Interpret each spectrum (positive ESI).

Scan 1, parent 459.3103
81.070|40 (C6H9+),
93.070|38 (C7H9+),
95.085|67 (C7H11+),
107.085|49 (C8H11+),
109.101|54 (C8H13+),
119.085|60 (C9H11+),
121.101|63 (C9H13+),
145.101|44 (C11H13+),
149.096|79 (C10H13O+),
149.133|44 (C11H17+),
161.133|48 (C12H17+),
173.132|51 (C13H17+),
175.148|52 (C13H19+),
177.164|100 (C13H21+),
178.167|93,
187.148|47 (C14H19+),
189.164|75 (C14H21+),
190.167|61
ID: Ion formula probably C28H43O5+. Eluted at 4.7 min.

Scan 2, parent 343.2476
69.070|14 (C5H9+),
81.070|22 (C6H9+),
82.065|58,
91.054|14 (C7H7+),
93.070|21 (C7H9+),
94.065|19,
95.085|17 (C7H11+),
97.101|17 (C7H13+),
105.070|11 (C8H9+),
107.086|17 (C8H11+),
109.101|13 (C8H13+),
119.086|11 (C9H11+),
125.096|16 (C8H13O+),
133.101|11 (C10H13+),
145.102|10 (C11H13+ loss of C8H22O5),
147.117|12 (C11H15+ loss of C8H20O5),
275.201|15 (C18H27O2+ loss of CH8O3),
308.258|100
ID: Ion formula probably C19H35O5+. Eluted at 4.2 min.

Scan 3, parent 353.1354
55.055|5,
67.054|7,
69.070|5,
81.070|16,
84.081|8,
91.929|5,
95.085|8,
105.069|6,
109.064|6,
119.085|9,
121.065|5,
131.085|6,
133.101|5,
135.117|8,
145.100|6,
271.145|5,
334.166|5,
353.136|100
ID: Fragments with one fitting formula: 145.100 C11H13+, 135.117 C10H15+, 133.101 C10H13+, 131.085 C10H11+, 119.085 C9H11+, 105.069 C8H9+, 95.085 C7H11+, 84.081 C5H10N+, 81.070 C6H9+, 69.070 C5H9+, 67.054 C5H7+, 55.055 C4H7+. Often a marker: 84.081 (lysine or pipecolate immonium); isomers are possible. Formula: undetermined. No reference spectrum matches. Eluted at 4.1 min.

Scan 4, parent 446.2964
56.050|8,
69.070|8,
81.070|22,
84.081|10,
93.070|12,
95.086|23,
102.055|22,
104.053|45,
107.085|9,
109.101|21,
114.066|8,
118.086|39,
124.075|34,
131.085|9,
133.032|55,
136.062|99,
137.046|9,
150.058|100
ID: Fragments with one fitting formula: 131.085 C10H11+, 118.086 C5H12NO2+, 114.066 C4H8N3O+, 109.101 C8H13+, 107.085 C8H11+, 102.055 C4H8NO2+, 95.086 C7H11+, 93.070 C7H9+, 84.081 C5H10N+, 81.070 C6H9+, 69.070 C5H9+, 56.050 C3H6N+. Formula: undetermined. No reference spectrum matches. Eluted at 4.0 min.

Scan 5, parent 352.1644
70.065|31 (C4H8N+),
72.081|11 (C4H10N+),
84.081|57 (C5H10N+),
110.071|10 (C5H8N3+),
114.066|14 (C4H8N3O+),
120.081|11 (C8H10N+),
130.065|53 (C9H8N+),
132.081|13 (C9H10N+),
137.046|33,
144.080|40 (C10H10N+),
150.066|12 (C7H8N3O+),
159.092|100 (C10H11N2+ loss of C10H11NO3),
170.060|12 (C11H8NO+ loss of C9H14N2O2),
222.112|25 (C12H16NO3+ loss of C8H6N2),
289.193|12,
302.148|62 (C16H20N3O3+ loss of C4H2),
334.174|30,
335.139|37 (C20H19N2O3+ loss of NH3)
ID: [M+H]+ of C20H21N3O3; probably Trp-Phe, NC(Cc1c[nH]c2ccccc12)C(=O)NC(Cc1ccccc1)C(=O)O or a near isomer. Eluted at 3.2 min.
Ranked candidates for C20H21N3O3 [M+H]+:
  77% Trp-Phe, NC(Cc1c[nH]c2ccccc12)C(=O)NC(Cc1ccccc1)C(=O)O
  4% H-phe-trp-oh, NC(Cc1ccccc1)C(=O)NC(Cc1c[nH]c2ccccc12)C(=O)O
  19% something else

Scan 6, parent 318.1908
70.065|8,
72.045|22,
81.070|5 (C6H9+),
84.081|18,
86.097|12,
110.071|4,
112.076|5,
118.050|100,
130.065|4,
130.086|6,
132.081|9,
144.081|12,
159.092|40,
170.060|4,
272.186|4,
281.195|9,
301.123|5,
301.153|23
ID: Ion formula probably C15H28NO6+. The call may need more than this one scan. Eluted at 3.0 min.

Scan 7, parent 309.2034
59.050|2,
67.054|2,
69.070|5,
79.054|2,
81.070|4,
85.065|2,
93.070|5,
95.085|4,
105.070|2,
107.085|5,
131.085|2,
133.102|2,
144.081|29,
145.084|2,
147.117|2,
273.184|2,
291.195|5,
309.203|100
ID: Fragments with one fitting formula: 144.081 C10H10N+, 107.085 C8H11+, 105.070 C8H9+, 95.085 C7H11+, 93.070 C7H9+, 81.070 C6H9+, 79.054 C6H7+, 69.070 C5H9+, 67.054 C5H7+, 59.050 C3H7O+. Formula: undetermined. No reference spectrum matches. Eluted at 4.2 min.

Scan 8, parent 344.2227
57.070|17 (C4H9+),
81.070|47 (C6H9+),
93.070|17 (C7H9+),
95.086|37 (C7H11+),
101.060|16 (C5H9O2+),
105.070|18 (C8H9+),
107.049|17 (C7H7O+),
107.086|28 (C8H11+),
109.101|29 (C8H13+),
119.086|29 (C9H11+),
121.101|35 (C9H13+),
131.086|27 (C10H11+),
133.101|29 (C10H13+),
159.117|15 (C12H15+ loss of C9H15NO3),
224.002|38,
253.086|17,
295.095|100,
344.220|85 (C21H30NO3+ (precursor))
ID: Ion formula probably C21H30NO3+. Another ion of the same compound would help confirm this. Eluted at 4.0 min.

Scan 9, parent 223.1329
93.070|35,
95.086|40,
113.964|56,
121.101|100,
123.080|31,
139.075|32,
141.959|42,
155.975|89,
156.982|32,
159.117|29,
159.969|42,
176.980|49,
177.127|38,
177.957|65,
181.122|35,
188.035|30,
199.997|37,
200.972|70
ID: Losses from the precursor: C2H2O to 181.122, CH2O2 to 177.127, CH2O2 + H2O to 159.117. Fragments with one fitting formula: 159.117 C12H15+, 123.080 C8H11O+, 121.101 C9H13+, 95.086 C7H11+, 93.070 C7H9+. Formula: undetermined. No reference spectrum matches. Eluted at 2.7 min.

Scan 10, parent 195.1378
58.066|29,
72.937|9,
79.054|24 (C6H7+ loss of C6H12O2),
81.070|54 (C6H9+ loss of C6H10O2),
93.070|34 (C7H9+ loss of C5H10O2),
107.049|9 (C7H7O+ loss of C5H12O),
107.086|21 (C8H11+ loss of C4H8O2),
113.964|62,
119.085|17 (C9H11+ loss of C3H8O2),
121.101|100 (C9H13+ loss of C3H6O2),
131.974|32,
135.044|90,
135.117|66 (C10H15+ loss of C2H4O2),
136.048|15,
145.101|55 (C11H13+ loss of CH6O2),
149.962|11,
163.039|45,
163.112|50 (C11H15O+ loss of CH4O)
ID: Ion C12H19O2+, likely [M+H]+ of C12H18O2; structure open. Eluted at 3.3 min.

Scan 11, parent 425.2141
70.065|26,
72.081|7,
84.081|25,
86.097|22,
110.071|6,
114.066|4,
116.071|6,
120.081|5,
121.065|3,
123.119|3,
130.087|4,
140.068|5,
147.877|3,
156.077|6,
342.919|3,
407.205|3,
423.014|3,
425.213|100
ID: Losses from the precursor: H2O to 407.205. Fragments with one fitting formula: 130.087 C6H12NO2+, 121.065 C8H9O+, 120.081 C8H10N+, 116.071 C5H10NO2+, 110.071 C5H8N3+, 86.097 C5H12N+, 84.081 C5H10N+, 72.081 C4H10N+, 70.065 C4H8N+. Often a marker: 120.081 (phenylalanine immonium), 110.071 (histidine immonium), 86.097 (leucine or isoleucine immonium); isomers are possible. Formula candidates: C18H29N6O6+ 0.16. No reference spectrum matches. Eluted at 3.0 min.

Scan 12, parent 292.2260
55.055|4 (C4H7+),
69.070|8 (C5H9+),
81.070|12 (C6H9+),
93.070|5 (C7H9+ loss of C11H21NO2),
95.049|4 (C6H7O+ loss of C12H23NO),
95.085|8 (C7H11+ loss of C11H19NO2),
101.060|4 (C5H9O2+ loss of C13H21N),
107.085|10 (C8H11+ loss of C10H19NO2),
119.085|9 (C9H11+ loss of C9H19NO2),
121.101|4 (C9H13+ loss of C9H17NO2),
131.085|3 (C10H11+ loss of C8H19NO2),
133.101|3 (C10H13+ loss of C8H17NO2),
137.045|8,
147.044|3 (C9H7O2+ loss of C9H23N),
151.112|5 (C10H15O+ loss of C8H15NO),
192.175|23 (C13H22N+ loss of C5H8O2),
275.200|13 (C18H27O2+ loss of NH3),
292.226|100 (C18H30NO2+ (precursor))
ID: Ion C18H30NO2+, likely [M+H]+ of C18H29NO2; structure open. Eluted at 4.2 min.

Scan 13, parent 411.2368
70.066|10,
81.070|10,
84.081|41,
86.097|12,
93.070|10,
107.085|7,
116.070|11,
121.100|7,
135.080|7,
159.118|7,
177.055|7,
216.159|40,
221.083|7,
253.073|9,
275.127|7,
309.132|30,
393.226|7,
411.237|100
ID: Losses from the precursor: H2O to 393.226. Fragments with one fitting formula: 135.080 C9H11O+, 121.100 C9H13+, 116.070 C5H10NO2+, 107.085 C8H11+, 93.070 C7H9+, 86.097 C5H12N+, 84.081 C5H10N+, 81.070 C6H9+, 70.066 C4H8N+. Often a marker: 86.097 (leucine or isoleucine immonium), 84.081 (lysine or pipecolate immonium), 70.066 (proline immonium); isomers are possible. Formula: undetermined. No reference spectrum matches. Eluted at 3.5 min.

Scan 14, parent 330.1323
55.055|5 (C4H7+),
81.070|15 (C6H9+),
84.081|8 (C5H10N+),
91.054|6 (C7H7+),
95.086|7 (C7H11+),
99.080|5 (C6H11O+),
107.049|21 (C7H7O+),
131.085|5 (C10H11+ loss of C8H9NO5),
133.065|55 (C9H9O+ loss of C9H11NO4),
135.116|5 (C10H15+ loss of C8H5NO5),
136.039|100 (C7H6NO2+ loss of C11H14O3),
144.138|17,
154.050|29 (C7H8NO3+ loss of C11H12O2),
173.118|5,
192.011|15,
202.144|14,
230.153|13 (C15H20NO+ loss of C3O4),
312.068|17
ID: Ion C18H20NO5+, likely [M+H]+ of C18H19NO5; structure open. A better scan would help confirm this. Eluted at 4.0 min.

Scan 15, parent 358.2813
70.065|21 (C4H8N+),
72.081|10 (C4H10N+),
82.065|5 (C5H8N+),
84.081|26 (C5H10N+),
85.065|5 (C5H9O+),
86.097|62 (C5H12N+),
93.070|4 (C7H9+),
102.091|17 (C5H12NO+),
105.069|4 (C8H9+),
116.070|4 (C5H10NO2+),
129.102|4 (C6H13N2O+),
132.101|4 (C6H14NO2+),
144.113|45 (C6H14N3O+),
161.140|4 (C6H17N4O+ loss of C11H19NO2),
170.154|22 (C10H20NO+ loss of C7H16N4O2),
227.082|4,
322.237|10 (C17H30N4O2+•),
358.281|100 (C17H36N5O3+ (precursor))
ID: Ion C17H36N5O3+, likely [M+H]+ of C17H35N5O3; structure open. Class: Carboxylic acids and derivatives. A better scan would help confirm this. Eluted at 2.9 min.
Ranked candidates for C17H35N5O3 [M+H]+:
  10% CC(C)CC(=O)NC(CC(C)C)C(=O)NC(CO)CCCNC(=N)N (in silico)
  90% something else

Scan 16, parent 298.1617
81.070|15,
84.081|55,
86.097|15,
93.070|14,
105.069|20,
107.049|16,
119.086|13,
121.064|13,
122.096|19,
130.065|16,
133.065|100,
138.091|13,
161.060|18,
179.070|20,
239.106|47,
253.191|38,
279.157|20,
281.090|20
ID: Fragments with one fitting formula: 130.065 C9H8N+, 122.096 C8H12N+, 119.086 C9H11+, 105.069 C8H9+, 93.070 C7H9+, 86.097 C5H12N+, 84.081 C5H10N+, 81.070 C6H9+. Often a marker: 130.065 (indole methylene), 86.097 (leucine or isoleucine immonium), 84.081 (lysine or pipecolate immonium); isomers are possible. Formula: undetermined. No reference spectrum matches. Eluted at 3.4 min.

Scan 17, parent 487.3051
81.070|11 (C6H9+),
84.081|7,
95.086|14 (C7H11+),
107.086|12 (C8H11+),
119.086|14 (C9H11+),
135.081|16 (C9H11O+),
140.068|42,
145.029|14 (C9H5O2+),
145.101|7 (C11H13+),
147.117|12 (C11H15+),
159.117|14 (C12H15+),
173.133|13 (C13H17+),
177.055|100 (C10H9O3+),
178.058|15,
185.133|13 (C14H17+),
187.148|16 (C14H19+),
265.155|35,
266.158|14
ID: Ion formula probably C29H43O6+. A better scan would help confirm this. Eluted at 3.7 min.

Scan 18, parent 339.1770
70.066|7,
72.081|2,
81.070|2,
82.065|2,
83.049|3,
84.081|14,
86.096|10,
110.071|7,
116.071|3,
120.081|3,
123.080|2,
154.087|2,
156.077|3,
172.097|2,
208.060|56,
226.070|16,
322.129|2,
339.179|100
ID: Fragments with one fitting formula: 110.071 C5H8N3+, 86.096 C5H12N+, 84.081 C5H10N+, 83.049 C5H7O+, 70.066 C4H8N+. Often a marker: 86.096 (leucine or isoleucine immonium), 84.081 (lysine or pipecolate immonium); isomers are possible. Formula candidates: C14H23N6O4+ 0.14. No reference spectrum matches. Eluted at 3.1 min.

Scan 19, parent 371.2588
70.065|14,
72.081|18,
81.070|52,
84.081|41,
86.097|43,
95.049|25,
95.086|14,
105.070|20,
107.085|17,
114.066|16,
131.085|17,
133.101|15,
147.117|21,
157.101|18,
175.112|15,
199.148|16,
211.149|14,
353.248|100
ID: Losses from the precursor: H2O to 353.248. Fragments with one fitting formula: 157.101 C12H13+, 147.117 C11H15+, 133.101 C10H13+, 131.085 C10H11+, 114.066 C4H8N3O+, 107.085 C8H11+, 105.070 C8H9+, 95.086 C7H11+, 95.049 C6H7O+, 86.097 C5H12N+, 84.081 C5H10N+, 81.070 C6H9+, 72.081 C4H10N+, 70.065 C4H8N+. Often a marker: 86.097 (leucine or isoleucine immonium), 84.081 (lysine or pipecolate immonium); isomers are possible. Formula: undetermined. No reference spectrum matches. Eluted at 3.7 min.

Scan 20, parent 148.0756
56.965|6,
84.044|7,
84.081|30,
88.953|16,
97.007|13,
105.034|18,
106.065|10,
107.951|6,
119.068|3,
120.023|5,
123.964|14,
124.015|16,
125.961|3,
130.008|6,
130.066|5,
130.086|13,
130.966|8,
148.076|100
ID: Ion C9H10NO+, likely [M+H]+ of C9H9NO; structure open. Eluted at 3.0 min.

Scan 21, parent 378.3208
67.055|27 (C5H7+),
72.081|10 (C4H10N+),
81.070|45 (C6H9+),
93.070|20 (C7H9+),
95.086|36 (C7H11+),
109.101|21 (C8H13+),
123.117|10 (C9H15+),
135.116|9 (C10H15+),
145.101|10 (C11H13+),
157.101|17 (C12H13+),
251.179|25,
269.190|53,
279.231|100 (C18H31O2+ loss of C2H13NO3),
280.236|9,
293.138|9,
294.140|8,
297.241|42 (C18H33O3+ loss of C2H11NO2),
315.197|39
ID: Ion formula probably C20H44NO5+. Eluted at 4.6 min.

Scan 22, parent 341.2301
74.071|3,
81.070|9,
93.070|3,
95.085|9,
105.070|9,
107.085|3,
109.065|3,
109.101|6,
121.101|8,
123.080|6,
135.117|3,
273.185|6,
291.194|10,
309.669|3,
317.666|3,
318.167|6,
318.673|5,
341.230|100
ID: Fragments with one fitting formula: 135.117 C10H15+, 121.101 C9H13+, 109.101 C8H13+, 107.085 C8H11+, 105.070 C8H9+, 95.085 C7H11+, 93.070 C7H9+, 81.070 C6H9+, 74.071 C2H8N3+. Formula candidates: C19H33O5+ 0.20. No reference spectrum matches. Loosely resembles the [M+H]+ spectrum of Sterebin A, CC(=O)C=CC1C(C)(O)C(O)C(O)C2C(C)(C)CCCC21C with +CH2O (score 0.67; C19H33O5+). Eluted at 4.4 min.

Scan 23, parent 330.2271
84.081|26 (C5H10N+),
95.086|3,
100.076|6 (C5H10NO+),
101.060|9 (C5H9O2+),
107.049|5 (C7H7O+),
112.076|30 (C6H10NO+),
126.091|3,
130.086|100 (C6H12NO2+),
221.096|4,
225.091|6,
249.091|12,
253.085|6,
267.101|18,
277.086|6,
280.189|4,
295.096|40,
312.215|4,
330.228|38 (C17H32NO5+ (precursor))
ID: Ion C17H32NO5+, likely [M+H]+ of C17H31NO5; structure open. Eluted at 3.4 min.

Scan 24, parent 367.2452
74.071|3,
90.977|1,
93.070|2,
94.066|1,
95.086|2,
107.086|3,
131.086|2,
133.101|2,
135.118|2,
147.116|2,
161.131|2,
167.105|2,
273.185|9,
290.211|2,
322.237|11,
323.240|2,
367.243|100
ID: Fragments with one fitting formula: 147.116 C11H15+, 135.118 C10H15+, 133.101 C10H13+, 131.086 C10H11+, 107.086 C8H11+, 95.086 C7H11+, 94.066 C6H8N+, 93.070 C7H9+, 74.071 C2H8N3+. Formula: undetermined. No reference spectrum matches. Eluted at 4.5 min.

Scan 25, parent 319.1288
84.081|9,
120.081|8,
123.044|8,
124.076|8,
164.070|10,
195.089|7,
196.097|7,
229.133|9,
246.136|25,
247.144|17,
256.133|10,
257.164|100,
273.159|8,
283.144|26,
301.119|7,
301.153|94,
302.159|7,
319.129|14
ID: Ion formula probably C16H19N2O5+. The call may need more than this one scan. Much of the strong signal is not assigned to this ion. Eluted at 3.1 min.

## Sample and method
Species: Mus musculus
Instrument: Q Exactive
Preparation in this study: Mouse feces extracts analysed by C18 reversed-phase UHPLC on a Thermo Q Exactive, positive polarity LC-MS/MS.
Material: feces
Medium: normal chow diet
Genotype: Fpr1 knockout
Study: SEED - Fpr1
Accession: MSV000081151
